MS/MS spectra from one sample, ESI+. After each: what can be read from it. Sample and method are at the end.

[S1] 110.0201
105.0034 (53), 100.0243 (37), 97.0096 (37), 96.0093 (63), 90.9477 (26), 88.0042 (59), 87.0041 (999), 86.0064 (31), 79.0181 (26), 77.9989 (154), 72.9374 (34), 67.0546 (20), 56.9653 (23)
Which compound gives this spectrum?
Likely magnesium adduct ion: MgC2H4N3O+. This scan alone may not settle the call. Retention 3.3 min.

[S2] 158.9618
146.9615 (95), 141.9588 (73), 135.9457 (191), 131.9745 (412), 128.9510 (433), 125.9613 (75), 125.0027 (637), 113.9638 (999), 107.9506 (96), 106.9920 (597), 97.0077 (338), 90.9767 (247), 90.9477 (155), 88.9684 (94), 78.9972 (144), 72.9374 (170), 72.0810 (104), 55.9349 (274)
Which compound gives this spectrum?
Reads as inorganic or metal-containing ion. Retention 3.3 min.

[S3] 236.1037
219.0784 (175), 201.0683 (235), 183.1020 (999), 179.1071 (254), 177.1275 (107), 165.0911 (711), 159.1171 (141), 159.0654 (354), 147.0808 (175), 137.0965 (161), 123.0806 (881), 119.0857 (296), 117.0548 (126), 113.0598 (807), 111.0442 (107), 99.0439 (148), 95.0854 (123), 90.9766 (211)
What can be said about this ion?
Ion formula probably C10H19ClNO3+. This spectrum alone may not be enough to confirm it. Retention 3.3 min.
Assigned peaks: 219.0784 C10H16ClO3+ loss of NH3 | 201.0683 C10H14ClO2+ loss of H2O + NH3 | 137.0965 C9H13O+ loss of CH6ClNO2 | 123.0806 C8H11O+ loss of C2H8ClNO2 | 119.0857 C9H11+ loss of CH8ClNO3 | 117.0548 C5H9O3+ loss of C5H10ClN | 113.0598 C6H9O2+ loss of C4H10ClNO | 111.0442 C6H7O2+ loss of C4H12ClNO | 99.0439 C5H7O2+ loss of C5H12ClNO | 95.0854 C7H11+ loss of C3H8ClNO3

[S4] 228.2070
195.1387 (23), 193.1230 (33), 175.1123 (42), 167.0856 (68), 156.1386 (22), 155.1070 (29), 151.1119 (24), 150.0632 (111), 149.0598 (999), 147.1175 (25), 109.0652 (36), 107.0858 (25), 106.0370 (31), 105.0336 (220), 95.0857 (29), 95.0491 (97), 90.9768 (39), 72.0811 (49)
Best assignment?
Ion formula probably C12H26N3O+. This spectrum alone may not be enough to confirm it. Some main peaks are unassigned, so the spectrum may be mixed. Retention 3.3 min.

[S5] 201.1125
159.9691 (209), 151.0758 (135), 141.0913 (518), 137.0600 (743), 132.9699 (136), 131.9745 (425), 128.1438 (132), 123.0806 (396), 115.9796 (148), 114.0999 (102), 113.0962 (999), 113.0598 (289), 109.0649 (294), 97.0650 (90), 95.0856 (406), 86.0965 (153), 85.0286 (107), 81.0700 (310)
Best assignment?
Neutral losses: C2H4O2 to 141.0913. Low-mass fragments fit 141.0913 C8H13O2+, 123.0806 C8H11O+, 113.0962 C7H13O+, 113.0598 C6H9O2+, 109.0649 C7H9O+, 97.0650 C6H9O+, 95.0856 C7H11+, 85.0286 C4H5O2+, 81.0700 C6H9+. No confident formula. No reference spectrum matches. Retention 3.3 min.

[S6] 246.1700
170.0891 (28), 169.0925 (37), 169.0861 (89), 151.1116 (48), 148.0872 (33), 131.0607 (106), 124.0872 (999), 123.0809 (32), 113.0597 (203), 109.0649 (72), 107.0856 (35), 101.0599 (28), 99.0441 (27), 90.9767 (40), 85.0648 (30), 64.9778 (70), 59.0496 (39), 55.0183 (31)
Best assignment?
Ion C12H24NO4+, likely [M+NH4]+ of C12H20O4; structure open. Retention 3.3 min.

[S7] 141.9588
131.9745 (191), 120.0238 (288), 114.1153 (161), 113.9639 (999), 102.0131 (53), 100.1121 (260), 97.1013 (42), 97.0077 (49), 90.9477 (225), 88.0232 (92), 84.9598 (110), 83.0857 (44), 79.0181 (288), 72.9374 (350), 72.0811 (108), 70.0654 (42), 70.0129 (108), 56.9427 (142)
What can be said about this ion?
Likely iron adduct ion: FeC3H4NO2+. Retention 3.3 min.

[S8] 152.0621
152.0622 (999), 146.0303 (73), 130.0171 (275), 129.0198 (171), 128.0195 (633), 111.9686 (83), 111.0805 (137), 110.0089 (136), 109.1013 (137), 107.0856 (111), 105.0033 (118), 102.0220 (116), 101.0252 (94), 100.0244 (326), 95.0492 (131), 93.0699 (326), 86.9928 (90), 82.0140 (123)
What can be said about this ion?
No confident formula. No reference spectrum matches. Retention 3.3 min.

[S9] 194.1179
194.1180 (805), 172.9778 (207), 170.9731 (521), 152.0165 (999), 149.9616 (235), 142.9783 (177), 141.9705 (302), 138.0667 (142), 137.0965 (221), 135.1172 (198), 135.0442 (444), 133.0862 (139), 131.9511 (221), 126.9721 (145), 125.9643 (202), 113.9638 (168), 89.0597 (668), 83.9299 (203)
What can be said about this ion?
Composition C11H16NO2+; not identified further. This scan alone may not settle the call. Some main peaks are unassigned, so the spectrum may be mixed. Retention 3.3 min.

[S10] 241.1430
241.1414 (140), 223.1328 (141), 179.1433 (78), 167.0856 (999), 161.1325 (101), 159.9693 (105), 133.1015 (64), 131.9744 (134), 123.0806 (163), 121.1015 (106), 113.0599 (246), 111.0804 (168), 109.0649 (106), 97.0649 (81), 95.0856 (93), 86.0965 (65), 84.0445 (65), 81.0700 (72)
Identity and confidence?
Ion formula probably C13H21O4+. Retention 3.5 min.

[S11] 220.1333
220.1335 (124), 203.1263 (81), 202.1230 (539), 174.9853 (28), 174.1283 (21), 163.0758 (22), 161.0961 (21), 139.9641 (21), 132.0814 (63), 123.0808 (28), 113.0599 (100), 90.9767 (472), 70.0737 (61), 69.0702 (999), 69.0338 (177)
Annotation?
Ion C13H18NO2+, likely [M+H]+ of C13H17NO2; structure open. Retention 3.5 min.
Assigned peaks: 220.1335 C13H18NO2+ (precursor) | 202.1230 C13H16NO+ loss of H2O | 132.0814 C9H10N+ loss of C4H8O2 | 113.0599 C6H9O2+ loss of C7H9N | 69.0702 C5H9+ loss of C8H9NO2 | 69.0338 C4H5O+ loss of C9H13NO

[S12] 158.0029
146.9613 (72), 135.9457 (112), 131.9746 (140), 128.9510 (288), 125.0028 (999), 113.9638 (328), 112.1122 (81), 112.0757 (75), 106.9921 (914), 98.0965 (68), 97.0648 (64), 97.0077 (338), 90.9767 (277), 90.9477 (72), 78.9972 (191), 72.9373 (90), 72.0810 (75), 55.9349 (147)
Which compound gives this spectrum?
No confident formula. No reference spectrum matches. Retention 3.5 min.

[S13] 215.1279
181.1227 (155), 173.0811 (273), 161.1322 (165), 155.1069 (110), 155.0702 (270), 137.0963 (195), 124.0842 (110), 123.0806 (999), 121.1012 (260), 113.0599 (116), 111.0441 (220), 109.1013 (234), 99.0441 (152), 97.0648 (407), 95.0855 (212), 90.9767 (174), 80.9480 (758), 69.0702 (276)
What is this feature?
Ion C11H19O4+, likely [M+H]+ of C11H18O4; structure open. Retention 3.5 min.
Assigned peaks: 173.0811 C8H13O4+ loss of C3H6 | 155.1069 C9H15O2+ loss of C2H4O2 | 155.0702 C8H11O3+ loss of C3H8O | 137.0963 C9H13O+ loss of C2H6O3 | 123.0806 C8H11O+ loss of C3H8O3 | 121.1012 C9H13+ loss of C2H6O4 | 113.0599 C6H9O2+ loss of C5H10O2 | 111.0441 C6H7O2+ loss of C5H12O2 | 109.1013 C8H13+ loss of C3H6O4 | 99.0441 C5H7O2+ loss of C6H12O2 | 97.0648 C6H9O+ loss of C5H10O3 | 95.0855 C7H11+ loss of C4H8O4 | 69.0702 C5H9+ loss of C6H10O4

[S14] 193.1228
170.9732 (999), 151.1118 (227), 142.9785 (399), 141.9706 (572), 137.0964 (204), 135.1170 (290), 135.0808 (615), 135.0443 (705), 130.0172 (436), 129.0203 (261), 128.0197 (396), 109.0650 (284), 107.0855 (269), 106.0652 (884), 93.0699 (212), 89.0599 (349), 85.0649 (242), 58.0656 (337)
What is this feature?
Neutral losses: C2H2O to 151.1118. Low-mass fragments fit 151.1118 C10H15O+, 137.0964 C9H13O+, 135.1170 C10H15+, 135.0808 C9H11O+, 109.0650 C7H9O+, 107.0855 C8H11+, 93.0699 C7H9+, 89.0599 C4H9O2+, 85.0649 C5H9O+, 58.0656 C3H8N+. Commonly read as 89.0599 (polyethylene glycol unit), though other structures fit. No confident formula. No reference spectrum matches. Retention 3.5 min.

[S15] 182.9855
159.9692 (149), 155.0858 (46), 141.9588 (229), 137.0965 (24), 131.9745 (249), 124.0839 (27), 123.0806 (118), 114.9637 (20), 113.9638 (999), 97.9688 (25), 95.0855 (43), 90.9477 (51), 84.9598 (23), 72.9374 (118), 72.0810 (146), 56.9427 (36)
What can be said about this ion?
Reads as inorganic or metal-containing ion. Retention 3.5 min.

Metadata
This injection: blank or medium control
